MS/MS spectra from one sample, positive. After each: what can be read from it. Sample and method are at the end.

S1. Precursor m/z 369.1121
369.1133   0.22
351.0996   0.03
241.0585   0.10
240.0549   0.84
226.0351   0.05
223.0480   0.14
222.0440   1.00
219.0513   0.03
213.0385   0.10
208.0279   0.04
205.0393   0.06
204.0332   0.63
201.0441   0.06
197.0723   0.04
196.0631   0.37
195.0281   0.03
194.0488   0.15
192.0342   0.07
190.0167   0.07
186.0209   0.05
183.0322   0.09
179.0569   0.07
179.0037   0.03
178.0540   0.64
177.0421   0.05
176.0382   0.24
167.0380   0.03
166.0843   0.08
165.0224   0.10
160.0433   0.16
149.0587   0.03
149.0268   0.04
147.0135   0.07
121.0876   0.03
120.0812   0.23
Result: Candidate ion formulas, none certain: C16H21N2O6S+, score 0.52. If right, neutral C16H20N2O6S, [M+H]+. Assuming C16H21N2O6S+: assigned ions: 240.0549 C7H14NO6S+, 226.0351 C9H8NO6+, 222.0440 C7H12NO5S+, 208.0279 C6H10NO5S+, 204.0332 C7H10NO4S+, 197.0723 C12H9N2O+, 196.0631 C6H14NO4S+, 194.0488 C6H12NO4S+, 192.0342 C6H10NO4S+, 183.0322 C5H11O5S+, 178.0540 C6H12NO3S+, 176.0382 C6H10NO3S+, 165.0224 C5H9O4S+, 160.0433 C6H10NO2S+, 120.0812 C8H10N+. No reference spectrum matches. Eluted at 1.1 min.

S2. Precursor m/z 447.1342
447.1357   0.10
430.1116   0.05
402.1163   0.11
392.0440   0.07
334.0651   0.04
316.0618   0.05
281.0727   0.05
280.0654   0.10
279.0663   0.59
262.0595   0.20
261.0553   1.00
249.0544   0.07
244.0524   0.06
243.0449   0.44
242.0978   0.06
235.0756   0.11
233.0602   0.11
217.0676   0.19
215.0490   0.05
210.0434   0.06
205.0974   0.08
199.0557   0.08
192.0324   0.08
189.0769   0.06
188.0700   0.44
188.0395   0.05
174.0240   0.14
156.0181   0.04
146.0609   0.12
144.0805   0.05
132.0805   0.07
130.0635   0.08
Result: Candidate ion formulas, none certain: C20H23N4O6S+, score 0.53. If right, neutral C20H22N4O6S, [M+H]+. Assuming C20H23N4O6S+: assigned ions: 334.0651 C18H12N3O2S+, 280.0654 C13H14NO4S+, 210.0434 C6H12NO5S+, 205.0974 C11H13N2O2+, 192.0324 C6H10NO4S+, 188.0395 C7H10NO3S+, 146.0609 C9H8NO+, 144.0805 C10H10N+, 132.0805 C9H10N+. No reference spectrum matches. Eluted at 2.9 min.

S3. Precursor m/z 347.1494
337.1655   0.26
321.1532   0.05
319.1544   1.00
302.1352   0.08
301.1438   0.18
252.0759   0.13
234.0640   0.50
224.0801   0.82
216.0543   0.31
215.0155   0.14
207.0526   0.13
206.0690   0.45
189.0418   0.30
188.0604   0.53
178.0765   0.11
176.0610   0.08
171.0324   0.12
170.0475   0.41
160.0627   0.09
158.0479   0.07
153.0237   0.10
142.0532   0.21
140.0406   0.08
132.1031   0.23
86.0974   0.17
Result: Reads as calcium adduct ion (CaC13H27N2O6+). (p = 0.60). Eluted at 0.6 min.

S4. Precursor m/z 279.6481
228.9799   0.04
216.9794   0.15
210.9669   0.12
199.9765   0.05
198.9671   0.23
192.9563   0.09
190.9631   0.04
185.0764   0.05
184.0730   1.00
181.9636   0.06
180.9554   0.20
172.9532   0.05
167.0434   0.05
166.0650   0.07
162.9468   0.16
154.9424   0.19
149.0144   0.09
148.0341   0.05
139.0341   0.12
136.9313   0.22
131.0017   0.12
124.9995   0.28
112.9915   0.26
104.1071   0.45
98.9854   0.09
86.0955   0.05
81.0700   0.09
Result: No formula scored well. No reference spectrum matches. Eluted at 6.7 min.

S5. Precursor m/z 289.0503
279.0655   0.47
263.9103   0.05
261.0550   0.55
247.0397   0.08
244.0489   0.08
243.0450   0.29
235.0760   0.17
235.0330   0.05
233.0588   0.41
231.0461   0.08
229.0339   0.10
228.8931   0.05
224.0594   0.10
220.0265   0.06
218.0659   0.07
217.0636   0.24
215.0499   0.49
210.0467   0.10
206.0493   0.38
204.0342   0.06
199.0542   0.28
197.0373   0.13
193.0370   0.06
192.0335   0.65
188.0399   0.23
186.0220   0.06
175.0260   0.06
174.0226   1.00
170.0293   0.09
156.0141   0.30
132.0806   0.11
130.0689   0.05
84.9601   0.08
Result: Reads as calcium adduct ion (CaC12H13N2O4+). (p = 0.64). Eluted at 2.8 min.

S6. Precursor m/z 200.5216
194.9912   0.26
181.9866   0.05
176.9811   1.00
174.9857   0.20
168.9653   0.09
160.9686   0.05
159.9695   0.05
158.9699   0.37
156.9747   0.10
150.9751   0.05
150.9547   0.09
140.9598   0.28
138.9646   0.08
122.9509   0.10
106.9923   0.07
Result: Reads as inorganic or metal-containing ion. (p = 0.80). Eluted at 4.7 min.

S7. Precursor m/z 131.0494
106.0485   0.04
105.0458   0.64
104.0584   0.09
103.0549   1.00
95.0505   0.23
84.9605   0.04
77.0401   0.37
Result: The ion is C9H7O+. Eluted at 1.0 min.

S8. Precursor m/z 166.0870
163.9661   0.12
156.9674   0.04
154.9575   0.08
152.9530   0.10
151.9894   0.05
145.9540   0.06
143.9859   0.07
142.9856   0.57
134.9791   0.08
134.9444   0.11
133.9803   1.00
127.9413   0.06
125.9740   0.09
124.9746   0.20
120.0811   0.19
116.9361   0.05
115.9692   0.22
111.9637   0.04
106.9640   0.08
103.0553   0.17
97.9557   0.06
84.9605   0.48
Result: Ion formula probably C9H12NO2+. A better scan would help confirm this. Much of the strong signal is not assigned to this ion. Eluted at 2.6 min.

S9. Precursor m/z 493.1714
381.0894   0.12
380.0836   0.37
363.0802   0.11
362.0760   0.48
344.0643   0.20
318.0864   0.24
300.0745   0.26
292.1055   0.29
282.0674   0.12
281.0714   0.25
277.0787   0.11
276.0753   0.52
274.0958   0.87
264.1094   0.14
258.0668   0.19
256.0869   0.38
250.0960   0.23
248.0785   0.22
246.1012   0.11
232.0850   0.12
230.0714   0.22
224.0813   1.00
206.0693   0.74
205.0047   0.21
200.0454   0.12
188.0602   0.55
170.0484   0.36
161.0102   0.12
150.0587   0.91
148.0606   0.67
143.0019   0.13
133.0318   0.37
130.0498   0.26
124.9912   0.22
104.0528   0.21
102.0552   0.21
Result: By mass alone: 130.0498 C5H8NO3+, 102.0552 C4H8NO2+. No formula scored well. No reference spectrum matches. Eluted at 0.5 min.

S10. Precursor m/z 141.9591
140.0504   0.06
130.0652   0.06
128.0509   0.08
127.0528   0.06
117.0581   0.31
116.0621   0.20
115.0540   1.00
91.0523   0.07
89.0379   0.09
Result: No formula scored well. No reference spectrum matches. Eluted at 3.0 min.

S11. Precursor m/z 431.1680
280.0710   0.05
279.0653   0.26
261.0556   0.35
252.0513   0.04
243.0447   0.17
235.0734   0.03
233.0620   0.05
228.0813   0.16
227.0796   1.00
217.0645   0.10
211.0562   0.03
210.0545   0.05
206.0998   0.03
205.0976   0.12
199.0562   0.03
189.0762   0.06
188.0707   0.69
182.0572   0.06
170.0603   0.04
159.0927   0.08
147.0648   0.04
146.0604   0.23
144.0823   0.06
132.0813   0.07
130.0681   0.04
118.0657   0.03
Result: Ion formula probably C22H24N4NaO4+. (p = 0.76). Eluted at 2.9 min.
Assigned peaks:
- 132.0813 = C9H10N+
- 144.0823 = C10H10N+
- 146.0604 = C9H8NO+
- 159.0927 = C10H11N2+
- 188.0707 = C11H10NO2+
- 205.0976 = C11H13N2O2+
- 233.0620 = C16H9O2+
- 261.0556 = C17H9O3+

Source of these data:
Organism or sample type: Mus musculus
MS platform: maXis
Study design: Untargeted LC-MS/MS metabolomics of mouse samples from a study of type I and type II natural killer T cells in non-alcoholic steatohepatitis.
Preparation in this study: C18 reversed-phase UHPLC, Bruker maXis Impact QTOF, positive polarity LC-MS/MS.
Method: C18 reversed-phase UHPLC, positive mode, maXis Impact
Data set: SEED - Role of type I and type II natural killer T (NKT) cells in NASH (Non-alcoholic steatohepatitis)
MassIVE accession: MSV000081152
